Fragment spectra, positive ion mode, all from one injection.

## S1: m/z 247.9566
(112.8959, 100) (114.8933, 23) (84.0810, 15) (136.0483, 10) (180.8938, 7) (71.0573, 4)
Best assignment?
Likely inorganic or metal-containing ion. RT = 0.3 min

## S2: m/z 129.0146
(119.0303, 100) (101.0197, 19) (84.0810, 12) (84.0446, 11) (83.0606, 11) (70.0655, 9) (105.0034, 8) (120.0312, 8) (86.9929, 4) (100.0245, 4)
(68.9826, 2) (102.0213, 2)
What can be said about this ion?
Reads as magnesium adduct ion (MgC2H5N2O3+). RT = 0.3 min

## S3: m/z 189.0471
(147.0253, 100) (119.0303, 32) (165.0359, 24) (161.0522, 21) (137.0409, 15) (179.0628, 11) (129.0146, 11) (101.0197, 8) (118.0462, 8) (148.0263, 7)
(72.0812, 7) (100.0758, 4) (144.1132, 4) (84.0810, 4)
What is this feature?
Neutral losses: CO to 161.0522. RT = 0.3 min

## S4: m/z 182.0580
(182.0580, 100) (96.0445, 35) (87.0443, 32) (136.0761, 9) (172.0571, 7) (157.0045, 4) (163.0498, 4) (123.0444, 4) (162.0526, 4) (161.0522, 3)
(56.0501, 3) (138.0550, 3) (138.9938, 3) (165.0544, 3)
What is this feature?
Neutral losses: HF to 162.0526. By mass alone: 123.0444 C7H7O2+, 96.0445 C5H6NO+, 87.0443 C4H7O2+. RT = 0.3 min

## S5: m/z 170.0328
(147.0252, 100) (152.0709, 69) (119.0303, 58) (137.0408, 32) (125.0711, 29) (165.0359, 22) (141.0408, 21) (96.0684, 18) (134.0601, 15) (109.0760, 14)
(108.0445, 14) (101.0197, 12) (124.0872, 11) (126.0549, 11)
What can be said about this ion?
The ion is C4H9KN3O2+. Another ion of the same compound would help confirm this. Much of the strong signal is not assigned to this ion. RT = 0.3 min

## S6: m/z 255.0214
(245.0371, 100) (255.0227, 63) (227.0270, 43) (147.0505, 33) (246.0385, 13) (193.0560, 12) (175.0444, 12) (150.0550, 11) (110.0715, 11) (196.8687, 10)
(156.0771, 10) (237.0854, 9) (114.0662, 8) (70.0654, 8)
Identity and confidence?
Neutral losses: CO to 227.0270. RT = 0.3 min

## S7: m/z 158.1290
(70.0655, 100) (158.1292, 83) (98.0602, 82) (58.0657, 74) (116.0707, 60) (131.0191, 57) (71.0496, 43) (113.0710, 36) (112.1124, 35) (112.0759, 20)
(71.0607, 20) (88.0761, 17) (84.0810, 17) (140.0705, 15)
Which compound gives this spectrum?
Ion C7H16N3O+, likely [M+H]+ of C7H15N3O; structure open. RT = 0.4 min.
Peak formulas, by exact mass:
- 58.0657 C3H8N+
- 70.0655 C4H8N+
- 71.0496 C4H7O+
- 71.0607 C3H7N2+
- 84.0810 C5H10N+
- 88.0761 C4H10NO+
- 98.0602 C5H8NO+
- 112.0759 C6H10NO+
- 113.0710 C5H9N2O+
- 158.1292 C7H16N3O+ precursor

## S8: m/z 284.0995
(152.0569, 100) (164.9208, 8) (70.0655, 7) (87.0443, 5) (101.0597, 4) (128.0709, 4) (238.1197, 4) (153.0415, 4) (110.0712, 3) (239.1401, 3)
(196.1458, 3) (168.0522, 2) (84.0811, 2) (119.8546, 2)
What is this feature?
Tentatively Guanosine, Nc1nc2c(ncn2C2OC(CO)C(O)C2O)c(=O)[nH]1 (C10H13N5O5, [M+H]+). RT = 0.4 min.
Peak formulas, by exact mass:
- 70.0655 C4H8N+
- 87.0443 C4H7O2+
- 101.0597 C5H9O2+
- 152.0569 C5H6N5O+
Possible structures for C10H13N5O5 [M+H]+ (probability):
- Guanosine, Nc1nc2c(ncn2C2OC(CO)C(O)C2O)c(=O)[nH]1, p=0.64
- not listed, p=0.36

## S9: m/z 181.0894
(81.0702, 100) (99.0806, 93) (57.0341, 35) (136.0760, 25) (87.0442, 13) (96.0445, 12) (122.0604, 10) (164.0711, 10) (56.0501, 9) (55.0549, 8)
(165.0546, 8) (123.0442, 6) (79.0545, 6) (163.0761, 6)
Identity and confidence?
No confident match or formula. RT = 0.4 min

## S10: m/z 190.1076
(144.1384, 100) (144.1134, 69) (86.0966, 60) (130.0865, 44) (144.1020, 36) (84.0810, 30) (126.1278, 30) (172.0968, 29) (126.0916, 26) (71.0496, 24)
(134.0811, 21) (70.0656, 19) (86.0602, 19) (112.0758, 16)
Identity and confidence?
The ion is C8H16NO4+. RT = 0.5 min.
Peak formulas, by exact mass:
- 70.0656 C4H8N+
- 71.0496 C4H7O+
- 84.0810 C5H10N+
- 86.0602 C4H8NO+
- 86.0966 C5H12N+
- 112.0758 C6H10NO+
- 126.0916 C7H12NO+
- 130.0865 C6H12NO2+
- 134.0811 C5H12NO3+
- 144.1020 C7H14NO2+
- 172.0968 C8H14NO3+

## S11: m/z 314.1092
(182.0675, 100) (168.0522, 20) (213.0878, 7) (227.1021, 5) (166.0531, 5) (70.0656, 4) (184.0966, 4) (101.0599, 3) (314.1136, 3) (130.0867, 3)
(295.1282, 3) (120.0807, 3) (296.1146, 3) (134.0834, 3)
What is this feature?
Neutral losses: C5H8O4 to 182.0675, C6H10O4 to 168.0522. RT = 0.5 min

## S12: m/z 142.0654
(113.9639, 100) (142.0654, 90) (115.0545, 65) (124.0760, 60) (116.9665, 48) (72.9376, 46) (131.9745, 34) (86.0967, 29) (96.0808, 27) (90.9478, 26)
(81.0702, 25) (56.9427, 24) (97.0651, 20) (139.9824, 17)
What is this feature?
The ion is C10H8N+. Another ion of the same compound would help confirm this. Much of the strong signal is not assigned to this ion. RT = 0.6 min

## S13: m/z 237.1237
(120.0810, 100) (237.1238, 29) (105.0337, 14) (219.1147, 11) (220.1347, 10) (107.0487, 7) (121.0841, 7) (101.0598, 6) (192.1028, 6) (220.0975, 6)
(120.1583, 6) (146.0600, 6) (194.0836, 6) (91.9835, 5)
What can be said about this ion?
Ion C12H17N2O3+, likely [M+H]+ of C12H16N2O3; structure open. A better scan would help confirm this. RT = 0.6 min.
Peak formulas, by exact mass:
- 101.0598 C5H9O2+
- 105.0337 C7H5O+
- 107.0487 C7H7O+
- 120.0810 C8H10N+
- 146.0600 C9H8NO+
- 192.1028 C11H14NO2+
- 220.0975 C12H14NO3+
- 237.1238 C12H17N2O3+ precursor

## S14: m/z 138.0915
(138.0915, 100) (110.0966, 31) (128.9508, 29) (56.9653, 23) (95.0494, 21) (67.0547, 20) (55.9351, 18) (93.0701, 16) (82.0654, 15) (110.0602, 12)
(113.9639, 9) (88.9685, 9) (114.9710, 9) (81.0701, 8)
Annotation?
Tentative composition C8H12NO+. RT = 0.6 min.
Peak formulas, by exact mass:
- 67.0547 C5H7+
- 81.0701 C6H9+
- 82.0654 C5H8N+
- 93.0701 C7H9+
- 95.0494 C6H7O+
- 110.0602 C6H8NO+
- 110.0966 C7H12N+
- 138.0915 C8H12NO+ precursor

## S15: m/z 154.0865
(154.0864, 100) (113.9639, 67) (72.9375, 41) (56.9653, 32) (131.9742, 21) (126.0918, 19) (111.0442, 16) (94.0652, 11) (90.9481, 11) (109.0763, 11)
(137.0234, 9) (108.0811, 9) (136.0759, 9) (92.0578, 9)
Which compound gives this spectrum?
Tentative composition C8H12NO2+. A better scan would help confirm this. RT = 0.6 min

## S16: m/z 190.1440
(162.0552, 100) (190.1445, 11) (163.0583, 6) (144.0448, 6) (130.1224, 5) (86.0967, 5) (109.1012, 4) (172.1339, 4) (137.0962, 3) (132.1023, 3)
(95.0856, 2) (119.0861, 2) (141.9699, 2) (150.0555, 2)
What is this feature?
Tentative composition C9H20NO3+. A better scan would help confirm this. Much of the strong signal is not assigned to this ion. RT = 0.6 min

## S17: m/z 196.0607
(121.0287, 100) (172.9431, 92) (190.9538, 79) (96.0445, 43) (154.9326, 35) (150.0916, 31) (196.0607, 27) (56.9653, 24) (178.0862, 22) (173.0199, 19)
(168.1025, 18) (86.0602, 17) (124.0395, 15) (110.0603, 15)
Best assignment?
Ion C9H10NO4+, likely [M+H]+ of C9H9NO4; structure open. RT = 0.6 min

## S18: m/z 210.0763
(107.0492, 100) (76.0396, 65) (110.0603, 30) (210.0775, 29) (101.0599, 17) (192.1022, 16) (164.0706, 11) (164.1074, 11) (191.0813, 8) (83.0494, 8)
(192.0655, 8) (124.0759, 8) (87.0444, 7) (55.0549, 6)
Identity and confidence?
Tentatively 4-Hydroxyphenylacetylglycine, O=C(O)CNC(=O)Cc1ccc(O)cc1 (C10H11NO4, [M+H]+). Class: Carboxylic acids and derivatives. RT = 0.7 min.
Peak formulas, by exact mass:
- 55.0549 C4H7+
- 76.0396 C2H6NO2+
- 83.0494 C5H7O+
- 87.0444 C4H7O2+
- 101.0599 C5H9O2+
- 107.0492 C7H7O+
- 110.0603 C6H8NO+
- 124.0759 C7H10NO+
- 164.0706 C9H10NO2+
- 192.0655 C10H10NO3+
- 210.0775 C10H12NO4+ precursor
Possible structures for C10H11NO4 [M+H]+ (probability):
- 4-Hydroxyphenylacetylglycine, O=C(O)CNC(=O)Cc1ccc(O)cc1, p=0.57
- not listed, p=0.43

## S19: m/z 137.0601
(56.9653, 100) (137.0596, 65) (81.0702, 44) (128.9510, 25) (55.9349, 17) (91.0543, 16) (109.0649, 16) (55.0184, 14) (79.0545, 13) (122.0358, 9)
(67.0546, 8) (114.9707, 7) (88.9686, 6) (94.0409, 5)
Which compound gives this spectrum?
The ion is C8H9O2+. RT = 0.9 min

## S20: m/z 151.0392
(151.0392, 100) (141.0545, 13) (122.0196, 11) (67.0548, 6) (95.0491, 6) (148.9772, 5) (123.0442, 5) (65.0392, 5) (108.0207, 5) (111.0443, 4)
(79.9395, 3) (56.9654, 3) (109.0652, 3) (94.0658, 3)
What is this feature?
Ion C8H7O3+, likely [M+H]+ of C8H6O3; structure open. RT = 1.0 min

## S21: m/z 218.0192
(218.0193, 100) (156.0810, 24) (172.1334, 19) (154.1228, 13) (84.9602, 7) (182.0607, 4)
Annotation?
Unassigned. RT = 1.1 min

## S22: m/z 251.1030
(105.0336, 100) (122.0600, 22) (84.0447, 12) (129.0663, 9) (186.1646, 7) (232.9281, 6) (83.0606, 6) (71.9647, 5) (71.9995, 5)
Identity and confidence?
[M+H]+ of C12H14N2O4, probably 5-amino-2-benzamido-5-oxopentanoic acid, NC(=O)CCC(NC(=O)c1ccccc1)C(=O)O. Class: Carboxylic acids and derivatives. RT = 1.2 min.
Peak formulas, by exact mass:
- 83.0606 C4H7N2+
- 84.0447 C4H6NO+
- 105.0336 C7H5O+ benzoyl
- 122.0600 C7H8NO+ from *NC(=O)c1ccccc1
- 129.0663 C5H9N2O2+
Possible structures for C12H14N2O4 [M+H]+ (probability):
- 5-amino-2-benzamido-5-oxopentanoic acid, NC(=O)CCC(NC(=O)c1ccccc1)C(=O)O, p=0.71
- not listed, p=0.29

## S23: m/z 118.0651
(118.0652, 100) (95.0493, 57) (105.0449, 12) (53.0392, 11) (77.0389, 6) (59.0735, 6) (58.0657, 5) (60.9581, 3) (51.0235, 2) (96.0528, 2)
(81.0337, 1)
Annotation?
Tentative composition C8H8N+. RT = 1.4 min

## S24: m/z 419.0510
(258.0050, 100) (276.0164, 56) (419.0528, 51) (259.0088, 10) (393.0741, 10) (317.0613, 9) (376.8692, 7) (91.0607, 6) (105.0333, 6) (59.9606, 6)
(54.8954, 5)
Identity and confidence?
By mass alone: 105.0333 C7H5O+. Candidate ion formulas, none certain: C13H15N4O10S+ (score 0.20, explains 67%). RT = 1.4 min

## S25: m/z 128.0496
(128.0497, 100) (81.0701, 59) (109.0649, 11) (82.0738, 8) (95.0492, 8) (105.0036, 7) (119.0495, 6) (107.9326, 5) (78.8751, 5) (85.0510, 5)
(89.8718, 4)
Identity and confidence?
Tentative composition C9H6N+. Possibly formed in the source. RT = 1.6 min

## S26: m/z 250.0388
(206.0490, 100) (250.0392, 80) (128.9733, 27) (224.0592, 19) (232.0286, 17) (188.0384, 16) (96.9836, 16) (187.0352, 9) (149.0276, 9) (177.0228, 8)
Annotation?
Reads as calcium adduct ion (CaC10H12NO4+). RT = 1.9 min

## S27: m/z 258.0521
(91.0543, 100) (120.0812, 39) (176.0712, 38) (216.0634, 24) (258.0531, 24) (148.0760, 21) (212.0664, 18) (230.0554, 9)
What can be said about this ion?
By mass alone: 120.0812 C8H10N+, 91.0543 C7H7+. Commonly read as 120.0812 (phenylalanine immonium), 91.0543 (benzyl or tropylium), though other structures fit. Candidate ion formulas, none certain: C10H13NO5P+ (score 0.19, explains 69%). RT = 2.0 min

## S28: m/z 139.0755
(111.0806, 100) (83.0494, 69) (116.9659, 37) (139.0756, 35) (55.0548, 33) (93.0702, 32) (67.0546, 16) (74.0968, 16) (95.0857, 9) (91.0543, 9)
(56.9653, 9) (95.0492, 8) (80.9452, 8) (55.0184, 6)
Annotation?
Ion C8H11O2+, likely [M+H]+ of C8H10O2; structure open. RT = 2.0 min.
Peak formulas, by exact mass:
- 55.0184 C3H3O+
- 55.0548 C4H7+
- 67.0546 C5H7+
- 83.0494 C5H7O+
- 91.0543 C7H7+
- 93.0702 C7H9+
- 95.0492 C6H7O+
- 95.0857 C7H11+
- 111.0806 C7H11O+
- 139.0756 C8H11O2+ precursor

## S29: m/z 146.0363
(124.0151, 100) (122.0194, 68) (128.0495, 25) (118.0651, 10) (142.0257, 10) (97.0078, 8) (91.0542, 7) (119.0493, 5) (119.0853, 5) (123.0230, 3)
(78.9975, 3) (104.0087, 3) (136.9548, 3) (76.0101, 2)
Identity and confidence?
No confident match or formula. RT = 2.0 min

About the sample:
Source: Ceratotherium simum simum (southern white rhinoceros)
Mass spectrometer: Q Exactive
Preparation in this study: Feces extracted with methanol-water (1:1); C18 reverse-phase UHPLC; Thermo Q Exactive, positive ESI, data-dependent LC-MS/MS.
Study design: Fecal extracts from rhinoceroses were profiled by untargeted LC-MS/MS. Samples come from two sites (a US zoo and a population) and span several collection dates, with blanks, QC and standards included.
Run details: material: feces; method: C18 reverse phase, positive ESI, Q Exactive; health: healthy; latitude and longitude as deposited: 32.88 N, 117.23 W; extract: methanol-water (1:1); sex: female; setting: zoo
Title: SD Zoo - Rhino fecal samples 2019
Keywords: Rhino, fecal
